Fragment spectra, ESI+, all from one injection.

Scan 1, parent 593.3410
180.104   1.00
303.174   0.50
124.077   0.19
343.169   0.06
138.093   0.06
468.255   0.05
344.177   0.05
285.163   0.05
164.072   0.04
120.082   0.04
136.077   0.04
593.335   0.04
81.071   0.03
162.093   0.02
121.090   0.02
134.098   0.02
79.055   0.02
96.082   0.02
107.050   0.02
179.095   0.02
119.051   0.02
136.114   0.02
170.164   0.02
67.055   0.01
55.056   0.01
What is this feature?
Composition C33H45N4O6+; not identified further. Some main peaks are unassigned, so the spectrum may be mixed. RT = 370 s

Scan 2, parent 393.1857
393.184   1.00 (C23H25N2O4+ (precursor))
299.058   0.63
287.142   0.44
107.050   0.39 (C7H7O+)
299.142   0.18 (C22H19O+)
243.152   0.17 (C15H19N2O+)
227.120   0.17 (C14H15N2O+)
245.132   0.13 (C19H17+)
287.057   0.13
121.030   0.09
139.113   0.07 (C9H15O+)
275.139   0.07 (C15H19N2O3+)
67.055   0.06 (C5H7+)
238.245   0.06
327.720   0.06
242.143   0.06
120.082   0.06 (C8H10N+)
93.071   0.05 (C7H9+)
85.084   0.05
121.102   0.05 (C9H13+)
74.932   0.05
What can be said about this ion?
Best ion formula, uncertain: C23H25N2O4+. A better scan would help confirm this. RT = 371 s

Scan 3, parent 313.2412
295.230   1.00 (C18H31O3+)
277.219   0.52 (C18H29O2+)
141.129   0.39 (C9H17O+)
71.086   0.30 (C5H11+)
81.071   0.29 (C6H9+)
67.055   0.27 (C5H7+)
99.081   0.25 (C6H11O+)
93.071   0.19 (C7H9+)
79.055   0.18 (C6H7+)
95.087   0.17 (C7H11+)
107.087   0.15 (C8H11+)
55.055   0.14 (C4H7+)
109.102   0.13 (C8H13+)
71.050   0.12 (C4H7O+)
121.102   0.11 (C9H13+)
83.050   0.10 (C5H7O+)
135.118   0.10 (C10H15+)
83.086   0.10 (C6H11+)
91.055   0.10 (C7H7+)
169.124   0.10
69.071   0.10 (C5H9+)
97.102   0.09 (C7H13+)
55.019   0.09 (C3H3O+)
105.071   0.09 (C8H9+)
133.103   0.08 (C10H13+)
125.097   0.08 (C8H13O+)
259.208   0.08 (C18H27O+)
127.113   0.07 (C8H15O+)
What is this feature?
Composition C18H33O4+; not identified further. A better scan would help confirm this. RT = 373 s.
Possible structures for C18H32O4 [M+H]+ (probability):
CCCCCC(=O)CCCC(=O)CCCCCCCC(=O)O (in silico): 0.06
none of these: 0.94

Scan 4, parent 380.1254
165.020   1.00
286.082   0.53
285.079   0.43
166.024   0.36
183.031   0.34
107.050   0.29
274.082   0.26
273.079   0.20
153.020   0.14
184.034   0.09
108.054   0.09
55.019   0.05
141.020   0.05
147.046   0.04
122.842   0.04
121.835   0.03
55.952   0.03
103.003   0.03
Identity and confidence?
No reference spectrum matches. Tentative formulas, best first: C20H18N3O5+ 0.36. Low-mass fragments fit 55.019 C3H3O+. RT = 375 s

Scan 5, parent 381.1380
107.050   1.00 (C7H7O+)
287.095   0.42
181.052   0.35
139.040   0.19 (C7H7O3+)
163.041   0.18
275.095   0.15
169.052   0.04
165.020   0.04
193.053   0.04
79.055   0.03
121.030   0.02
233.085   0.02
166.025   0.02
95.050   0.02
127.041   0.02
286.082   0.02
149.062   0.01
269.084   0.01
213.094   0.01
Best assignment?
Likely formula C22H20O6 ([M+H]+, ion C22H21O6+). A better scan would help confirm this. RT = 376 s.
Possible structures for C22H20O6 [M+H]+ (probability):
O=C(CCc1ccc(O)cc1)c1c(O)cc(O)c(Cc2ccccc2O)c1O (in silico): 0.14
CC(=O)c1c(O)c(Cc2ccccc2O)c(O)c(Cc2ccccc2O)c1O: 0.03
none of these: 0.83

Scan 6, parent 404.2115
105.071   1.00 (C8H9+)
121.066   0.41 (C8H9O+)
93.071   0.18 (C7H9+)
69.034   0.14 (C4H5O+)
351.256   0.09
83.050   0.06 (C5H7O+)
55.055   0.05 (C4H7+)
147.067   0.05 (C7H7N4+)
91.055   0.05 (C7H7+)
67.055   0.05 (C5H7+)
109.102   0.04 (C8H13+)
85.029   0.04 (C4H5O2+)
79.055   0.04 (C6H7+)
81.071   0.04
111.045   0.04
95.087   0.04
277.220   0.04
267.125   0.04
71.086   0.04
57.034   0.03
387.183   0.03
279.235   0.03
125.098   0.03
119.050   0.03
129.056   0.03
99.081   0.03
119.087   0.02
81.034   0.02
What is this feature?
[M+H-H2O]+ of C23H27N5O3; a weak lead is Prazobind, COc1cc2nc(N3CCN(C(=O)C4=CC5C=CC4CC5)CC3)nc(N)c2cc1OC or something close to it. A better scan would help confirm this. RT = 377 s.
Possible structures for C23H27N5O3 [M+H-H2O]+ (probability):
Prazobind, COc1cc2nc(N3CCN(C(=O)C4=CC5C=CC4CC5)CC3)nc(N)c2cc1OC: 0.30
none of these: 0.70

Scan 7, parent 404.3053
105.071   1.00 (C8H9+)
121.066   0.38 (C8H9O+)
93.071   0.25 (C7H9+)
69.034   0.14 (C4H5O+)
351.256   0.11 (C21H35O4+)
67.055   0.09 (C5H7+)
95.087   0.09 (C7H11+)
81.071   0.07 (C6H9+)
91.055   0.07 (C7H7+)
147.067   0.06
55.055   0.06 (C4H7+)
129.056   0.06 (C6H9O3+)
277.219   0.06
79.055   0.06 (C6H7+)
99.081   0.05 (C6H11O+)
111.045   0.05 (C6H7O2+)
83.050   0.05 (C5H7O+)
71.086   0.05 (C5H11+)
267.126   0.05
227.130   0.04
57.034   0.04
81.034   0.04
97.102   0.03
85.029   0.03
113.061   0.03
133.103   0.03
109.103   0.03
125.098   0.03
What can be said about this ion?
Likely formula C21H38O6 ([M+NH4]+, ion C21H42NO6+). A better scan would help confirm this. RT = 380 s

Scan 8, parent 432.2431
105.071   1.00 (C8H9+)
121.066   0.26 (C8H9O+)
93.071   0.12 (C7H9+)
69.034   0.08 (C4H5O+)
95.087   0.06 (C7H11+)
267.125   0.05
147.067   0.05 (C6H11O4+)
81.071   0.05 (C6H9+)
387.184   0.05
119.087   0.04 (C9H11+)
129.056   0.04 (C6H9O3+)
111.045   0.04
91.055   0.03
99.045   0.03
107.087   0.03
83.050   0.03
95.050   0.03
79.055   0.03
81.034   0.03
98.941   0.03
91.040   0.03
308.875   0.03
97.066   0.03
123.847   0.03
220.860   0.03
99.082   0.02
146.014   0.02
55.055   0.02
Which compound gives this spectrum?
Best ion formula, uncertain: C24H34NO6+. RT = 381 s

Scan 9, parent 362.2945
187.135   1.00
109.103   0.98 (C8H13+)
67.055   0.97 (C5H7+)
173.119   0.81
81.071   0.67 (C6H9+)
277.220   0.63
203.130   0.55
55.055   0.45 (C4H7+)
93.071   0.44 (C7H9+)
125.098   0.41 (C8H13O+)
155.108   0.40 (C9H15O2+)
97.102   0.38 (C7H13+)
83.086   0.37 (C6H11+)
309.246   0.36
107.087   0.34 (C8H11+)
195.141   0.33
227.166   0.31
71.086   0.30 (C5H11+)
79.055   0.26 (C6H7+)
69.071   0.25 (C5H9+)
99.082   0.25 (C6H11O+)
95.087   0.24 (C7H11+)
149.134   0.20
119.087   0.19 (C9H11+)
91.055   0.18 (C7H7+)
97.066   0.18 (C6H9O+)
135.118   0.16 (C10H15+)
151.113   0.15 (C10H15O+)
Which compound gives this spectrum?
Composition C19H40NO5+; not identified further. A better scan would help confirm this. RT = 385 s

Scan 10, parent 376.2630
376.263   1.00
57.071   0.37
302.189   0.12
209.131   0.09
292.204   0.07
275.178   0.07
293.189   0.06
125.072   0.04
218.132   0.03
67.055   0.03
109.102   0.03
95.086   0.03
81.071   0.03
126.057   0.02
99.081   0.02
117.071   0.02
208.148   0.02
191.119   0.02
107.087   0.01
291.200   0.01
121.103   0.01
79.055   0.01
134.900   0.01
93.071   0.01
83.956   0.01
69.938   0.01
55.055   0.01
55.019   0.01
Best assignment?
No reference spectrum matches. Formula: undetermined. Low-mass fragments fit 126.057 C6H8NO2+, 125.072 C6H9N2O+, 109.102 C8H13+, 95.086 C7H11+, 81.071 C6H9+, 67.055 C5H7+, 57.071 C4H9+. RT = 389 s

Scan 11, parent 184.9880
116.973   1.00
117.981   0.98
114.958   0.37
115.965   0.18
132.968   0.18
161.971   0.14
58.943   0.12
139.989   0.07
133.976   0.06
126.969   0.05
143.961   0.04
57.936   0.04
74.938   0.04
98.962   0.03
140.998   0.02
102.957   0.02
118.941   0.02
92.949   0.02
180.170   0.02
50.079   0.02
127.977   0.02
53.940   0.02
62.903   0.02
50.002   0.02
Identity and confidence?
Likely inorganic or metal-containing ion. RT = 390 s

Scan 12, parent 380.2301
151.077   1.00
75.027   0.66 (C3H7S+)
230.159   0.43 (C12H24NOS+)
191.109   0.35
380.230   0.27 (C21H34NO3S+ (precursor))
69.071   0.27 (C5H9+)
92.054   0.26 (C3H10NS+)
95.086   0.14 (C7H11+)
177.093   0.12 (C8H17O2S+)
203.110   0.11 (C10H19O2S+)
123.082   0.09 (C8H11O+)
139.113   0.08 (C9H15O+)
135.082   0.08 (C9H11O+)
271.171   0.07
111.118   0.07 (C8H15+)
81.071   0.07 (C6H9+)
109.102   0.06 (C8H13+)
105.071   0.06 (C8H9+)
159.849   0.06
375.326   0.05
164.128   0.05 (C7H18NO3+)
What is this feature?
Likely formula C21H33NO3S ([M+H]+, ion C21H34NO3S+). A better scan would help confirm this. RT = 391 s.
Possible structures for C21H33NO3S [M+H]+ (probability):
CSCCNC(=O)C(C)CCCC1(C)CCc2cc(O)c(C)c(C)c2O1 (in silico): 0.15
none of these: 0.85

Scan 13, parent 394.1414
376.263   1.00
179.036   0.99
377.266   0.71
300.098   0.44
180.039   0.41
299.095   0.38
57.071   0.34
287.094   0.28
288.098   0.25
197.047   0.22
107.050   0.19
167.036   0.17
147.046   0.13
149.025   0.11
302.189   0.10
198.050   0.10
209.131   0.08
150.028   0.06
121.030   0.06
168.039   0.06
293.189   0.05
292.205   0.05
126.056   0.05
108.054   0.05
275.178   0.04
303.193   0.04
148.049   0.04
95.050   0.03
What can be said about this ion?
Best ion formula, uncertain: C23H21O6+. The selected precursor is its M+1 isotope peak. RT = 391 s

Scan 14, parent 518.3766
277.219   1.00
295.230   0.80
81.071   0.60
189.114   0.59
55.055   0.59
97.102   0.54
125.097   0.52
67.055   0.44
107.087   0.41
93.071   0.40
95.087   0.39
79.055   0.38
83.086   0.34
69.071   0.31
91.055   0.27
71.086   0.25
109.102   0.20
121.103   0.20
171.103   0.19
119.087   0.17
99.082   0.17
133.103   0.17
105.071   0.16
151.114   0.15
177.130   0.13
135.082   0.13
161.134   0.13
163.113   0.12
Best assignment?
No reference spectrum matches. Formula: undetermined. Low-mass fragments fit 125.097 C8H13O+, 121.103 C9H13+, 109.102 C8H13+, 107.087 C8H11+, 99.082 C6H11O+, 97.102 C7H13+, 95.087 C7H11+, 93.071 C7H9+, 83.086 C6H11+, 81.071 C6H9+, 79.055 C6H7+, 71.086 C5H11+, 69.071 C5H9+, 67.055 C5H7+, 55.055 C4H7+. RT = 392 s

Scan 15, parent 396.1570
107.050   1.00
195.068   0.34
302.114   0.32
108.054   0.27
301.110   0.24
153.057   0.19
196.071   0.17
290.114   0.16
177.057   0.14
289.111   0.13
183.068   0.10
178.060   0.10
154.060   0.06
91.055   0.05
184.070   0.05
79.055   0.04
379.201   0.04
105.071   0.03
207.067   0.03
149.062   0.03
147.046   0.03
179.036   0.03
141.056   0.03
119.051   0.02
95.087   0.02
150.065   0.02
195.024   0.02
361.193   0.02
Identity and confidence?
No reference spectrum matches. Tentative formulas, best first: C21H22N3O5+ 0.35. RT = 393 s

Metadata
Species: Mus musculus
MS platform: Q Exactive
Project: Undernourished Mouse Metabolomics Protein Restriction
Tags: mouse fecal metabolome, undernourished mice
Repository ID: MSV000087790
